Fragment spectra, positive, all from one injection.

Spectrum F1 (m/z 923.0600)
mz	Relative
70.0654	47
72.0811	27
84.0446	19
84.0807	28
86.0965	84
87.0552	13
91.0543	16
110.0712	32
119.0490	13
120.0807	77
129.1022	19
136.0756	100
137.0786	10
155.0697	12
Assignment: Small ions: 136.0756 C8H10NO+, 129.1022 C6H13N2O+, 120.0807 C8H10N+, 110.0712 C5H8N3+, 91.0543 C7H7+, 87.0552 C3H7N2O+, 86.0965 C5H12N+, 84.0807 C5H10N+, 84.0446 C4H6NO+, 72.0811 C4H10N+, 70.0654 C4H8N+. Possible markers: 136.0756 (tyrosine immonium), 120.0807 (phenylalanine immonium), 110.0712 (histidine immonium). tR 4.4 min.

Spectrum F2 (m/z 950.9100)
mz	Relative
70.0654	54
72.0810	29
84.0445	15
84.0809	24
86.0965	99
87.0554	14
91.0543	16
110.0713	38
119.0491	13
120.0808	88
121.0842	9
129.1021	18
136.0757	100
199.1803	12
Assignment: Small ions: 136.0757 C8H10NO+, 120.0808 C8H10N+, 110.0713 C5H8N3+, 91.0543 C7H7+, 87.0554 C3H7N2O+, 86.0965 C5H12N+, 84.0809 C5H10N+, 84.0445 C4H6NO+, 72.0810 C4H10N+, 70.0654 C4H8N+. Possible markers: 136.0757 (tyrosine immonium), 120.0808 (phenylalanine immonium), 110.0713 (histidine immonium). tR 4.4 min.

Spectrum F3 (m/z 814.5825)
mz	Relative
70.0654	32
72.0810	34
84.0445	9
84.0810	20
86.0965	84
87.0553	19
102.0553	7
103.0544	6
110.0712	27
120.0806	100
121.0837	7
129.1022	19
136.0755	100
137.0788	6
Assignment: Small ions: 129.1022 C6H13N2O+, 120.0806 C8H10N+, 110.0712 C5H8N3+, 103.0544 C8H7+, 102.0553 C4H8NO2+, 87.0553 C3H7N2O+, 86.0965 C5H12N+, 84.0810 C5H10N+, 84.0445 C4H6NO+, 72.0810 C4H10N+, 70.0654 C4H8N+. Possible markers: 120.0806 (phenylalanine immonium), 110.0712 (histidine immonium), 86.0965 (leucine or isoleucine immonium). tR 4.5 min.

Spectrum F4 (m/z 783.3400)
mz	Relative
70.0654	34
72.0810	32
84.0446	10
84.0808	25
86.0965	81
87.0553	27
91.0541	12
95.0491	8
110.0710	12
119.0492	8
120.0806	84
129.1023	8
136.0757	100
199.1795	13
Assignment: Small ions: 136.0757 C8H10NO+, 129.1023 C6H13N2O+, 120.0806 C8H10N+, 110.0710 C5H8N3+, 95.0491 C6H7O+, 91.0541 C7H7+, 87.0553 C3H7N2O+, 86.0965 C5H12N+, 84.0808 C5H10N+, 84.0446 C4H6NO+, 72.0810 C4H10N+, 70.0654 C4H8N+. Possible markers: 136.0757 (tyrosine immonium), 120.0806 (phenylalanine immonium), 86.0965 (leucine or isoleucine immonium). tR 4.6 min.

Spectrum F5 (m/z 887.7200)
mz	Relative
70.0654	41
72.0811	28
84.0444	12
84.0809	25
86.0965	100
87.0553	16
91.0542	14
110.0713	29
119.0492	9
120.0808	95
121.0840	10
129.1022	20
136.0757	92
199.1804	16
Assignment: Small ions: 136.0757 C8H10NO+, 129.1022 C6H13N2O+, 120.0808 C8H10N+, 110.0713 C5H8N3+, 91.0542 C7H7+, 87.0553 C3H7N2O+, 86.0965 C5H12N+, 84.0809 C5H10N+, 84.0444 C4H6NO+, 72.0811 C4H10N+, 70.0654 C4H8N+. Possible markers: 136.0757 (tyrosine immonium), 120.0808 (phenylalanine immonium), 110.0713 (histidine immonium). tR 4.6 min.

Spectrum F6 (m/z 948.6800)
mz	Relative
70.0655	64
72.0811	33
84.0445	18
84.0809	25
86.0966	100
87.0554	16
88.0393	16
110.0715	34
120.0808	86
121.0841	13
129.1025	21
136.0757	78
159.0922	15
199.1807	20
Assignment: Small ions: 159.0922 C10H11N2+, 136.0757 C8H10NO+, 129.1025 C6H13N2O+, 120.0808 C8H10N+, 88.0393 C3H6NO2+, 87.0554 C3H7N2O+, 86.0966 C5H12N+, 84.0809 C5H10N+, 84.0445 C4H6NO+, 72.0811 C4H10N+, 70.0655 C4H8N+. Possible markers: 159.0922 (tryptophan immonium), 136.0757 (tyrosine immonium), 120.0808 (phenylalanine immonium). tR 5.6 min.

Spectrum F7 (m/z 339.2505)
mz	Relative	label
57.0707	3	C4H9+
71.0859	17	C5H11+
74.9449	3
85.1013	4	C6H13+
89.0597	39
93.9304	3
96.0852	3
133.0861	6
195.1231	11
203.0761	3
266.8260	3
275.0487	3
321.2645	13
339.2507	100	C18H36NaO4+ (precursor)
Assignment: [M+Na]+ of C18H36O4; a weak lead is 9,10-Dihydroxystearic acid, CCCCCCCCC(O)C(O)CCCCCCCC(=O)O or something close to it. This ion alone may not settle the call. tR 5.8 min.

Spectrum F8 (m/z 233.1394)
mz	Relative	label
59.0608	17	C2H7N2+ loss of C10H10N2O
73.0287	53
109.0763	39	C6H9N2+ loss of C6H8N2O
124.0869	58	C6H10N3+ loss of C6H7NO
136.0871	19	C7H10N3+ loss of C5H7NO
149.0820	14	C7H9N4+ loss of C5H8O
150.1024	19	C8H12N3+ loss of C4H5NO
174.1022	58	C10H12N3+ loss of C2H5NO
175.0854	17
188.0915	20
190.0971	21	C10H12N3O+ loss of C2H5N
191.0909	11
191.1295	34	C10H15N4+ loss of C2H2O
233.1409	100	C12H17N4O+ (precursor)
Assignment: Best ion formula, uncertain: C12H17N4O+. This ion alone may not settle the call. tR 11.8 min.

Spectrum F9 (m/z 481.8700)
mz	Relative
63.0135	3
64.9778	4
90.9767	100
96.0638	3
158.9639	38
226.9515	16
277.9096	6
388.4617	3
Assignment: Reads as inorganic or metal-containing ion. tR 11.8 min.

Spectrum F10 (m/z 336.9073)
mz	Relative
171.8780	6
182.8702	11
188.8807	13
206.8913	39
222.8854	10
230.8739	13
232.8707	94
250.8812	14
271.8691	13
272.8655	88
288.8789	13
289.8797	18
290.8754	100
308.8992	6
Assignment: Reads as inorganic or metal-containing ion. tR 11.9 min.

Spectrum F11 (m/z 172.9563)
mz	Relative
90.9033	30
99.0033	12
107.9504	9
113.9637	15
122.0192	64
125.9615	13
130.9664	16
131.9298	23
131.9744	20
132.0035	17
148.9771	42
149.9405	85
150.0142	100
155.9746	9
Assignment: Reads as inorganic or metal-containing ion. tR 12.0 min.

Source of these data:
Organism: Homo sapiens
Acquired on: Q Exactive
Preparation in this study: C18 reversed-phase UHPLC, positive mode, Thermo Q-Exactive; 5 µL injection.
Time: 10:00
Method: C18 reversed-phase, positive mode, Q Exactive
Study: SEED - - part 1 Jan 2018
